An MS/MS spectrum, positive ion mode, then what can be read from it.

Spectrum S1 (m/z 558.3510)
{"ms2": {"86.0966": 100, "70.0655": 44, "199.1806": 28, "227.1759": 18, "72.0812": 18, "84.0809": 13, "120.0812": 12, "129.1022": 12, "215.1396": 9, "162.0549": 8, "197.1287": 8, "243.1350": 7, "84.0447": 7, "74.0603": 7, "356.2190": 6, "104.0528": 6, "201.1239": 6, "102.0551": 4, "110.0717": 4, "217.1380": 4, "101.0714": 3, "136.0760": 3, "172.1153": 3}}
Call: Ion formula probably C26H48N5O8+. This spectrum alone may not be enough to confirm it. Estimated probability 0.64. Eluted at 3.1 min.
Annotated peaks: 356.2190 C17H30N3O5+ | 243.1350 C11H19N2O4+ | 227.1759 C12H23N2O2+ | 215.1396 C10H19N2O3+ | 201.1239 C9H17N2O3+ | 199.1806 C11H23N2O+ | 197.1287 C10H17N2O2+ | 162.0549 C9H8NO2+ | 129.1022 C6H13N2O+ | 120.0812 C8H10N+ | 102.0551 C4H8NO2+ | 86.0966 C5H12N+ | 84.0809 C5H10N+ | 84.0447 C4H6NO+ | 74.0603 C3H8NO+ | 72.0812 C4H10N+ | 70.0655 C4H8N+

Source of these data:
Organism: Mus musculus
Instrument: Q Exactive
Extract: methanol-water (1:1)
Method: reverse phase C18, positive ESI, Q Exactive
Project: ABX 3D Mouse Plates 1-16
